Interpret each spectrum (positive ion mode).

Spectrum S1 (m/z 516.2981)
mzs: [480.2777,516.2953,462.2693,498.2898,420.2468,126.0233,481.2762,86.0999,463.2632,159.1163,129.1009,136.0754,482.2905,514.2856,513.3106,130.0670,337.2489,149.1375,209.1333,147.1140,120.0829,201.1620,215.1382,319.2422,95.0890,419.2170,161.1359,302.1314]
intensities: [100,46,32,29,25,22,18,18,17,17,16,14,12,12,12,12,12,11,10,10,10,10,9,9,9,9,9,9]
Ion formula probably C26H46NO7S+. Elutes at 4.1 min.

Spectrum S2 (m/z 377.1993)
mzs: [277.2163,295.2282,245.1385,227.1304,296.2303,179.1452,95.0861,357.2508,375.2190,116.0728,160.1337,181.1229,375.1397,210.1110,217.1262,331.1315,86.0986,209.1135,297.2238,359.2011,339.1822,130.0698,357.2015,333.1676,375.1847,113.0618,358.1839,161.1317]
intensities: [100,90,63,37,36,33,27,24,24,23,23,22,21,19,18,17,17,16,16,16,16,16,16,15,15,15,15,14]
Small ions: 160.1337 C8H18NO2+, 95.0861 C7H11+. Elutes at 4.1 min.

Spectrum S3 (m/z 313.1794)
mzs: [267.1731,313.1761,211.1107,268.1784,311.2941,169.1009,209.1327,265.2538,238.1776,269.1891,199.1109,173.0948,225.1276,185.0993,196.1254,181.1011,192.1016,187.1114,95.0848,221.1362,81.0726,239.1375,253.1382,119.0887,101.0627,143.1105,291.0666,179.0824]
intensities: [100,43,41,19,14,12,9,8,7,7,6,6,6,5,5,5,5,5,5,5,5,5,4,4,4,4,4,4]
Ion formula C20H25O3+; adduct and structure open. This scan alone may not settle the call. Elutes at 4.1 min.

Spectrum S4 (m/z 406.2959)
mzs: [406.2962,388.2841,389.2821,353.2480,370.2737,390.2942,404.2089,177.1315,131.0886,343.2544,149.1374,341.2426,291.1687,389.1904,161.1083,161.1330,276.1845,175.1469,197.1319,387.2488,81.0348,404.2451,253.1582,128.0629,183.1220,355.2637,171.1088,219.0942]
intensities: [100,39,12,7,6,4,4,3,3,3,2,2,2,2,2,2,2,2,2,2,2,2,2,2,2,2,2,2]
Ion formula probably C24H40NO4+. Elutes at 4.1 min.

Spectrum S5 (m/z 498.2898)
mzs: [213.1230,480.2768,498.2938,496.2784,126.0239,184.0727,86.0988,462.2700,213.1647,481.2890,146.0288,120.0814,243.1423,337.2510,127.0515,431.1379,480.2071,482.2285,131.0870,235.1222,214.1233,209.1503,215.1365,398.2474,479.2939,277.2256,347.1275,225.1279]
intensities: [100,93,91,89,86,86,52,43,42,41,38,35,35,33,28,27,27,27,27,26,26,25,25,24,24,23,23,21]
Mass differences fit 2 H2O to 462.2700. Small ions: 120.0814 C8H10N+. Elutes at 4.1 min.

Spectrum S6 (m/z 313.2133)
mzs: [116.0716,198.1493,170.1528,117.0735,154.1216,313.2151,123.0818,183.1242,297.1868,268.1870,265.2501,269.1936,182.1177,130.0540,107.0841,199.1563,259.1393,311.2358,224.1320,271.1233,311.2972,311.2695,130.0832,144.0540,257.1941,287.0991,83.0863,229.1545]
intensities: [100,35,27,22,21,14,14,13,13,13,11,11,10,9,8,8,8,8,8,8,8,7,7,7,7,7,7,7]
label: ["C5H10NO2+","C11H20NO2+",null,null,null,"precursor","C8H11O+",null,null,null,null,null,"C10H16NO2+",null,null,null,null,null,null,null,null,null,null,null,null,null,"C6H11+",null]
Ion C16H29N2O4+, likely [M+H]+ of C16H28N2O4; structure open. This scan alone may not settle the call. Elutes at 4.2 min.

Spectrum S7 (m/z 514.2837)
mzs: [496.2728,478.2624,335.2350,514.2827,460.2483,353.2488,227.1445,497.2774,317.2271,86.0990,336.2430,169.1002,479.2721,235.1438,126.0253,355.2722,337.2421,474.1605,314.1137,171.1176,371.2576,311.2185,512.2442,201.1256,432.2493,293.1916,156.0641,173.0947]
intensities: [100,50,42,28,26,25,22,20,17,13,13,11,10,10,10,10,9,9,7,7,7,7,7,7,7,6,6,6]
label: ["C26H42NO6S+ loss of H2O","C26H40NO5S+ loss of 2 H2O",null,"precursor",null,"C24H33O2+","C16H19O+",null,"C24H29+",null,null,null,"C26H41NO5S+•",null,null,null,null,null,null,"C13H15+",null,null,null,null,null,null,null,null]
Ion C26H44NO7S+, likely [M+H]+ of C26H43NO7S; structure open. Likely class: Steroids and steroid derivatives. Elutes at 4.2 min.
Chance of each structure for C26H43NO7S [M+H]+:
7-oxo-taurodeoxycholate, CC(CCC(=O)NCCS(=O)(=O)O)C1CCC2C3C(=O)CC4CC(O)CCC4(C)C3CC(O)C12C (39%)
CC(CCC(=O)NCCS(=O)(=O)O)C1CCC2C3C(O)CC4CC(O)CCC4(C)C3CC(=O)C12C (7%)
CC(CCC(=O)NCCS(=O)(=O)O)C1CCC2C3C(=CC(O)C12C)C1(C)CCC(O)CC1CC3O (4%)
not listed (50%)

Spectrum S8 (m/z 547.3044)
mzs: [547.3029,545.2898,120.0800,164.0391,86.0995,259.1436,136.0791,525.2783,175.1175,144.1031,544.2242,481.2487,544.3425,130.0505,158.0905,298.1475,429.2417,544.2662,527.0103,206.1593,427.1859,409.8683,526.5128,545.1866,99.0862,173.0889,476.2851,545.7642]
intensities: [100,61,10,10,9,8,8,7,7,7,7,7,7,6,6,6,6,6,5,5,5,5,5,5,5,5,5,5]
Small ions: 144.1031 C7H14NO2+, 130.0505 C5H8NO3+. Elutes at 4.2 min.

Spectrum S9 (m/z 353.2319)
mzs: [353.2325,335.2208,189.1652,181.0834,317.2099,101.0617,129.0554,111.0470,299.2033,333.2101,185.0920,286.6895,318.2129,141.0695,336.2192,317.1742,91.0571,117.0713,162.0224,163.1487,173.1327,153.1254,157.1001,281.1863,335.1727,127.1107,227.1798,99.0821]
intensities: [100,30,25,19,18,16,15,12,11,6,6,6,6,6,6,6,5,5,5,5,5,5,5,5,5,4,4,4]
Ion formula probably C20H33O5+. Elutes at 4.2 min.

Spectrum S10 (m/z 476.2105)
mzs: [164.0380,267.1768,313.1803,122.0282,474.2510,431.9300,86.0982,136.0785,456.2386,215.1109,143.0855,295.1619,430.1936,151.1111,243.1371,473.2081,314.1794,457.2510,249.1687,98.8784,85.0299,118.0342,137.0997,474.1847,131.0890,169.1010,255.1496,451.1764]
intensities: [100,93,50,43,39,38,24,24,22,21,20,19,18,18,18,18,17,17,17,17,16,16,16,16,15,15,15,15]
Ion formula probably C25H34NO6S+. Elutes at 4.2 min.

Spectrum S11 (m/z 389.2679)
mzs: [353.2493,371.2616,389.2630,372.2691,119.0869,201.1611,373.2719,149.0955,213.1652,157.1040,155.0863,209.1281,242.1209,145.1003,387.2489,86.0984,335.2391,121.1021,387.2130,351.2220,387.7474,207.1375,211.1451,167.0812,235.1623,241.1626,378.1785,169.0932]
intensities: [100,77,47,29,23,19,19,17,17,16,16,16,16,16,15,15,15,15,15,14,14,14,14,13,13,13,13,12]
Ion formula C24H37O4+; adduct and structure open. This scan alone may not settle the call. Elutes at 4.3 min.

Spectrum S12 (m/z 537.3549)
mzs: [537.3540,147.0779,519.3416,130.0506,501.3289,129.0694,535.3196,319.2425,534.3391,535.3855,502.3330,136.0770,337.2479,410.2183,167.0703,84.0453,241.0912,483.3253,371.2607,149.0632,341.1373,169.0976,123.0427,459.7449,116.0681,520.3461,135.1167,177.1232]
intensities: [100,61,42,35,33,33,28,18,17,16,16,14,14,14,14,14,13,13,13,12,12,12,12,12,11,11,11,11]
Ion formula C29H49N2O7+; adduct and structure open. Elutes at 4.3 min.

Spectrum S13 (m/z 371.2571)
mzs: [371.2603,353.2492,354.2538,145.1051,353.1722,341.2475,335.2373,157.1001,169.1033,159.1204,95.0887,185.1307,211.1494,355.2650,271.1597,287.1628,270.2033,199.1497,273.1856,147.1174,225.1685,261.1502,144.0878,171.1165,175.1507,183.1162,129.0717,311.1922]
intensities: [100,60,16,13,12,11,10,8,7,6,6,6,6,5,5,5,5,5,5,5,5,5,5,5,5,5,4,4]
label: ["precursor","C24H33O2+ loss of H2O",null,null,null,"C23H33O2+ loss of CH2O","C24H31O+ loss of 2 H2O",null,null,null,null,null,"C16H19+",null,null,null,null,"C15H19+","C18H25O2+ loss of C6H10O","C11H15+",null,"C16H21O3+",null,"C13H15+",null,null,null,null]
Ion formula probably C24H35O3+. May be an in-source fragment. Elutes at 4.3 min.

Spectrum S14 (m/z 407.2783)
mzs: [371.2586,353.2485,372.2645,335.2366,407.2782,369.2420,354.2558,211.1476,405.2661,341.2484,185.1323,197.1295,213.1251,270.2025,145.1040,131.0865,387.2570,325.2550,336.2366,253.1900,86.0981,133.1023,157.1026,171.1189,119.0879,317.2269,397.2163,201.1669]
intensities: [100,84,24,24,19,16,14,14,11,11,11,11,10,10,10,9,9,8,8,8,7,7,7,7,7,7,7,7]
label: ["C24H35O3+ loss of 2 H2O","C24H33O2+ loss of 3 H2O",null,null,"precursor",null,"C24H34O2+•",null,null,"C23H33O2+ loss of CH6O3","C14H17+",null,null,null,null,"C10H11+",null,"C23H33O+ loss of CH6O4",null,null,null,"C10H13+","C12H13+",null,null,"C24H29+ loss of H10O5",null,null]
Ion C24H39O5+, likely [M+H]+ of C24H38O5; structure open. Likely class: Steroids and steroid derivatives. Elutes at 4.3 min.
Chance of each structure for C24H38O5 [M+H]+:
3-Dehydrocholic acid, CC(CCC(=O)O)C1CCC2C3C(O)CC4CC(=O)CCC4(C)C3CC(O)C12C (12%)
not listed (88%)

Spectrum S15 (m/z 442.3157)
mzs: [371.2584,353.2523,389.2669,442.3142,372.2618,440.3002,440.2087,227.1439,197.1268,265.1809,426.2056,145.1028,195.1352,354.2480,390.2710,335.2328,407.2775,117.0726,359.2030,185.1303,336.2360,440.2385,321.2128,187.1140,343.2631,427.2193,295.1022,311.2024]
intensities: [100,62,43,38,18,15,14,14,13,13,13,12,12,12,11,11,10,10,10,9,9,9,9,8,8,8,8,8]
Ion formula probably C24H44NO6+. Elutes at 4.3 min.

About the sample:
Species: Mus musculus
Instrument: maXis
Preparation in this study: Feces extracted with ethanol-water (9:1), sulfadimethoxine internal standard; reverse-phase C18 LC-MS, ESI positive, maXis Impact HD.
Run details: strain: C57Bl/6; method: reverse phase C18, ESI positive, maXis Impact HD; health: NASH, obesity, HCC; genotype: wild type; treatment: high-fat diet; time: 11 months; extract: ethanol-water (9:1); material: feces; antibiotics: none
Dataset: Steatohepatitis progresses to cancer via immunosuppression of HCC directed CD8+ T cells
